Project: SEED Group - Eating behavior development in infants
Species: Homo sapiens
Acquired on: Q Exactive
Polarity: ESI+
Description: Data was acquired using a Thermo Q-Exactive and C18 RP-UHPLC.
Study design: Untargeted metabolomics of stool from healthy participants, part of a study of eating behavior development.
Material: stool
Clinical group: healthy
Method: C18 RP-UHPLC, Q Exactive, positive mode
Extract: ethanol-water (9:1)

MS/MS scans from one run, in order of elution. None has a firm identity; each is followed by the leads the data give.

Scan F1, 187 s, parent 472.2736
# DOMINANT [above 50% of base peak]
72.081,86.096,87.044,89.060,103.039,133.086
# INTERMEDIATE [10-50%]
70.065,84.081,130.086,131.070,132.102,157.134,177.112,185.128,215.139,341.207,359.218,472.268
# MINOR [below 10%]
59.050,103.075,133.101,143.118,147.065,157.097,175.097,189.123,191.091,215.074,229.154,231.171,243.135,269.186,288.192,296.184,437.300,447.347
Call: Best ion formula, uncertain: C20H42NO11+.
Peaks: m/z 191.091 C8H15O5+ | m/z 177.112 C8H17O4+ | m/z 175.097 C8H15O4+ | m/z 147.065 C6H11O4+ | m/z 131.070 C6H11O3+ | m/z 103.075 C5H11O2+ | m/z 103.039 C4H7O3+ | m/z 89.060 C4H9O2+ | m/z 87.044 C4H7O2+ | m/z 59.050 C3H7O+

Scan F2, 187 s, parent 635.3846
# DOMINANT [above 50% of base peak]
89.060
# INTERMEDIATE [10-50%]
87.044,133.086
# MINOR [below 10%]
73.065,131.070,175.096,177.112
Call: [M+H]+ of C28H58O15, probably HO-PEG14-OH, OCCOCCOCCOCCOCCOCCOCCOCCOCCOCCOCCOCCOCCOCCO. Class: Organooxygen compounds.
Possible structures for C28H58O15 [M+H]+ (probability): 83% HO-PEG14-OH, OCCOCCOCCOCCOCCOCCOCCOCCOCCOCCOCCOCCOCCOCCO | 17% other
Peaks: m/z 177.112 C8H17O4+ | m/z 89.060 C4H9O2+ | m/z 87.044 C4H7O2+

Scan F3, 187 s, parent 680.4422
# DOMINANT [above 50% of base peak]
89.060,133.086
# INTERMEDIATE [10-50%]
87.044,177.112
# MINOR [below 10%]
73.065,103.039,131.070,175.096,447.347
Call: C30H66NO15+; most likely C30H62O15 as [M+NH4]+. No structure assigned. Class: Organooxygen compounds.
Possible structures for C30H62O15 [M+NH4]+ (probability): 43% CCOCCOCCOCCOCCOCCOCCOCCOCCOCCOCCOCCOCCOCCOCCO | 17% OCCOCCOCCOCCOCCOCCOCCCCOCCOCCOCCOCCOCCOCCOCCO | 40% other
Peaks: m/z 177.112 C8H17O4+ | m/z 131.070 C6H11O3+ | m/z 103.039 C4H7O3+ | m/z 89.060 C4H9O2+ | m/z 87.044 C4H7O2+

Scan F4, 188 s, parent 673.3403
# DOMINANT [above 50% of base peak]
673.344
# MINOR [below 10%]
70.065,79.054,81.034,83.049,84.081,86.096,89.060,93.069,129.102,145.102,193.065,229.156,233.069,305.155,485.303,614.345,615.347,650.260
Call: By mass alone: 145.102 C11H13+, 93.069 C7H9+, 89.060 C4H9O2+, 86.096 C5H12N+, 84.081 C5H10N+, 83.049 C5H7O+, 81.034 C5H5O+, 79.054 C6H7+, 70.065 C4H8N+. Possible markers: 86.096 (leucine or isoleucine immonium), 70.065 (proline immonium). No formula scored well. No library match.

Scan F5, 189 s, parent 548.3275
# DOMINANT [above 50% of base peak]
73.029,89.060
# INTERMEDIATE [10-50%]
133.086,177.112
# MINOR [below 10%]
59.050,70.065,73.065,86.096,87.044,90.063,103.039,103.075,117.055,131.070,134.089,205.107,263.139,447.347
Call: C23H50NO13+; most likely C23H46O13 as [M+NH4]+. No structure assigned. Class: Carboxylic acids and derivatives.
Possible structures for C23H46O13 [M+NH4]+ (probability): 20% O=COCCOCCOCCOCCOCCOCCOCCOCCOCCOCCOCCO (in silico) | 80% other
Peaks: m/z 205.107 C9H17O5+ | m/z 177.112 C8H17O4+ | m/z 89.060 C4H9O2+ | m/z 87.044 C4H7O2+ | m/z 73.029 C3H5O2+

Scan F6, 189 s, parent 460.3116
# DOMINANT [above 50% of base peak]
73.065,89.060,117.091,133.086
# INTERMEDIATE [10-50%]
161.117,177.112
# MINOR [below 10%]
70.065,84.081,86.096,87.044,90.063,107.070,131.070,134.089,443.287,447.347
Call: [M+NH4]+ of C20H42O10, probably PEG-10EO, CCOCCOCCOCCOCCOCCOCCOCCOCCOCCO.
Possible structures for C20H42O10 [M+NH4]+ (probability): 74% PEG-10EO, CCOCCOCCOCCOCCOCCOCCOCCOCCOCCO | 26% other
Peaks: m/z 443.287 C20H43O10+ (NH3 lost) | m/z 177.112 C8H17O4+ | m/z 161.117 C8H17O3+ | m/z 117.091 C6H13O2+ | m/z 89.060 C4H9O2+ | m/z 87.044 C4H7O2+ | m/z 73.065 C4H9O+

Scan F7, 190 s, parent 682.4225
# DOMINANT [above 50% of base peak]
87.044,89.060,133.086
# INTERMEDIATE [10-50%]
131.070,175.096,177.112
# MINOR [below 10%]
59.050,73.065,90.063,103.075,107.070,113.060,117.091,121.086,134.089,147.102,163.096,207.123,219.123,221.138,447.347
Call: C29H64NO16+; most likely C29H60O16 as [M+NH4]+. No structure assigned.
Peaks: m/z 177.112 C8H17O4+ | m/z 175.096 C8H15O4+ | m/z 131.070 C6H11O3+ | m/z 103.075 C5H11O2+ | m/z 89.060 C4H9O2+ | m/z 87.044 C4H7O2+ | m/z 59.050 C3H7O+

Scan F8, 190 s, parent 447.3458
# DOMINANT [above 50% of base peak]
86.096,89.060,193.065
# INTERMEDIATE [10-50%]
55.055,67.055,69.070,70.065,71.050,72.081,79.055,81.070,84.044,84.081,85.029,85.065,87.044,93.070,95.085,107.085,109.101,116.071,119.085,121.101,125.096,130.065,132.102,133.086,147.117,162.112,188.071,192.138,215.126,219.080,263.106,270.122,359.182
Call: By mass alone: 162.112 C7H16NO3+, 147.117 C11H15+, 132.102 C6H14NO2+, 130.065 C9H8N+, 125.096 C8H13O+, 121.101 C9H13+, 119.085 C9H11+, 116.071 C5H10NO2+, 109.101 C8H13+, 107.085 C8H11+, 95.085 C7H11+, 93.070 C7H9+, 89.060 C4H9O2+, 87.044 C4H7O2+, 86.096 C5H12N+, 85.065 C5H9O+, 85.029 C4H5O2+, 84.081 C5H10N+, 84.044 C4H6NO+, 81.070 C6H9+, 79.055 C6H7+, 72.081 C4H10N+, 71.050 C4H7O+, 70.065 C4H8N+, 69.070 C5H9+, 67.055 C5H7+, 55.055 C4H7+. Possible markers: 130.065 (indole methylene), 89.060 (polyethylene glycol unit), 86.096 (leucine or isoleucine immonium). No formula scored well. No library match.

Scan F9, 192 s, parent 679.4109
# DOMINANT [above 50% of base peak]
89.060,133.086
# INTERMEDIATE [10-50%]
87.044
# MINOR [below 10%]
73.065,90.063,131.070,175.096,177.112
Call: [M+H]+ of C30H62O16, probably HO-PEG15-OH, OCCOCCOCCOCCOCCOCCOCCOCCOCCOCCOCCOCCOCCOCCOCCO.
Possible structures for C30H62O16 [M+H]+ (probability): 86% HO-PEG15-OH, OCCOCCOCCOCCOCCOCCOCCOCCOCCOCCOCCOCCOCCOCCOCCO | 14% other
Peaks: m/z 177.112 C8H17O4+ | m/z 131.070 C6H11O3+ | m/z 89.060 C4H9O2+ | m/z 87.044 C4H7O2+

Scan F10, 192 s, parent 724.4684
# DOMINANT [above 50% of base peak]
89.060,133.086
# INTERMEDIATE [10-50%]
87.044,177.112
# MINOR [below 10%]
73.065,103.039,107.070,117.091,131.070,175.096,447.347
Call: Best ion formula, uncertain: C32H70NO16+.
Possible structures for C32H66O16 [M+NH4]+ (probability): 11% OCCOCCOCCOCCOCCOCCOCCOCCCCOCCOCCOCCOCCOCCOCCOCCO (in silico) | 4% CCOCCOCCOCCOCCOCCOCCOCCOCCOCCOCCOCCOCCOCCOCCOCCO | 85% other
Peaks: m/z 177.112 C8H17O4+ | m/z 131.070 C6H11O3+ | m/z 103.039 C4H7O3+ | m/z 89.060 C4H9O2+ | m/z 87.044 C4H7O2+

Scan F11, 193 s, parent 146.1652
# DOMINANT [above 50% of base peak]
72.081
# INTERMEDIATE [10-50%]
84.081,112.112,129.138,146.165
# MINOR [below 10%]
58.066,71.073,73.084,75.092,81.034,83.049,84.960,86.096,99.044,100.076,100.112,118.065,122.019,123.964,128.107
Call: [M+H]+ of C7H19N3, probably spermidine, NCCCCNCCCN. Class: Organonitrogen compounds.
Possible structures for C7H19N3 [M+H]+ (probability): 80% spermidine, NCCCCNCCCN | 20% other
Peaks: m/z 146.165 C7H20N3+ precursor | m/z 129.138 C7H17N2+ (NH3 lost) | m/z 86.096 C5H12N+ (C2H8N2 lost) | m/z 75.092 C3H11N2+ (C4H9N lost) | m/z 72.081 C4H10N+ (C3H10N2 lost) | m/z 58.066 C3H8N+ (C4H12N2 lost)

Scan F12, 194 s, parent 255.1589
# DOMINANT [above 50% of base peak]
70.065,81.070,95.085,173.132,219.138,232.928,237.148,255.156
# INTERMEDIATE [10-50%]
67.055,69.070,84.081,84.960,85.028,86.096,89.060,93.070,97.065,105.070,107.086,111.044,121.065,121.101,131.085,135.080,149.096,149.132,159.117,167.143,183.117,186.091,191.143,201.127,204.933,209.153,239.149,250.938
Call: Losses from the precursor: H2O to 237.148, 2 H2O to 219.138, CH2O2 to 209.153, 3 H2O to 201.127. By mass alone: 167.143 C11H19O+, 149.132 C11H17+, 149.096 C10H13O+, 135.080 C9H11O+, 121.101 C9H13+, 111.044 C6H7O2+, 107.086 C8H11+, 105.070 C8H9+, 97.065 C6H9O+, 95.085 C7H11+, 93.070 C7H9+, 89.060 C4H9O2+, 86.096 C5H12N+, 85.028 C4H5O2+, 84.081 C5H10N+, 81.070 C6H9+, 70.065 C4H8N+, 69.070 C5H9+, 67.055 C5H7+. Possible markers: 89.060 (polyethylene glycol unit), 86.096 (leucine or isoleucine immonium), 84.081 (lysine or pipecolate immonium). No formula scored well. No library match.

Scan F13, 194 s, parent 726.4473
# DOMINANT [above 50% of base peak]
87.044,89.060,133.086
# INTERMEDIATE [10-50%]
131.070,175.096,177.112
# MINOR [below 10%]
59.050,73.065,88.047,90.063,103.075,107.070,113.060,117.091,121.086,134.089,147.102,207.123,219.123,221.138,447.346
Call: C31H68NO17+; most likely C31H64O17 as [M+NH4]+. No structure assigned.
Peaks: m/z 177.112 C8H17O4+ | m/z 175.096 C8H15O4+ | m/z 131.070 C6H11O3+ | m/z 103.075 C5H11O2+ | m/z 89.060 C4H9O2+ | m/z 87.044 C4H7O2+ | m/z 59.050 C3H7O+

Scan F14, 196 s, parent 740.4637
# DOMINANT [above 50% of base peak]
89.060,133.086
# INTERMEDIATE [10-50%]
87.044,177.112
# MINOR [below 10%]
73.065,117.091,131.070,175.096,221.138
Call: [M+NH4]+ of C32H66O17, probably HO-PEG16-OH, OCCOCCOCCOCCOCCOCCOCCOCCOCCOCCOCCOCCOCCOCCOCCOCCO. Class: Organooxygen compounds.
Possible structures for C32H66O17 [M+NH4]+ (probability): 84% HO-PEG16-OH, OCCOCCOCCOCCOCCOCCOCCOCCOCCOCCOCCOCCOCCOCCOCCOCCO | 16% other
Peaks: m/z 177.112 C8H17O4+ | m/z 131.070 C6H11O3+ | m/z 89.060 C4H9O2+ | m/z 87.044 C4H7O2+

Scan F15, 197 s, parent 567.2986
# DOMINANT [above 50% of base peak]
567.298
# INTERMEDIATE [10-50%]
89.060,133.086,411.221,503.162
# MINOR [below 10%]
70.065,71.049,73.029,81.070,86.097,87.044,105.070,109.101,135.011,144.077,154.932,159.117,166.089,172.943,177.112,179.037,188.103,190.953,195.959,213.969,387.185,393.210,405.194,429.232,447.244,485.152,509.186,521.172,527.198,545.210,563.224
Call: C24H48NaO13+; most likely C24H48O13 as [M+Na]+. No structure assigned. Another ion of the same compound would help confirm this.
Peaks: m/z 567.298 C24H48NaO13+ precursor | m/z 447.244 C18H39O12+ (C6H9NaO lost) | m/z 429.232 C18H37O11+ (C6H11NaO2 lost) | m/z 411.221 C18H35O10+ (C6H13NaO3 lost) | m/z 393.210 C16H34NaO9+ (C8H14O4 lost) | m/z 387.185 C15H31O11+ (C9H17NaO2 lost) | m/z 177.112 C8H17O4+ | m/z 159.117 C12H15+ | m/z 109.101 C8H13+ | m/z 105.070 C8H9+ | m/z 89.060 C4H9O2+ | m/z 87.044 C4H7O2+ | m/z 81.070 C6H9+ | m/z 73.029 C3H5O2+ | m/z 71.049 C4H7O+

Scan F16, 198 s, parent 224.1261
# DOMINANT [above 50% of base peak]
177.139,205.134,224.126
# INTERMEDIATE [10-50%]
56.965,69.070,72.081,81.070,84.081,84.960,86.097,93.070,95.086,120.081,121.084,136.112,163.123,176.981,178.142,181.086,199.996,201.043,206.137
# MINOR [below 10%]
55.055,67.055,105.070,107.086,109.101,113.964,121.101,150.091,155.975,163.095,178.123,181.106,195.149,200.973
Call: By mass alone: 136.112 C9H14N+, 121.101 C9H13+, 109.101 C8H13+, 95.086 C7H11+, 86.097 C5H12N+, 84.081 C5H10N+, 81.070 C6H9+, 72.081 C4H10N+, 69.070 C5H9+, 67.055 C5H7+, 55.055 C4H7+. Possible markers: 84.081 (lysine or pipecolate immonium). No formula scored well. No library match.
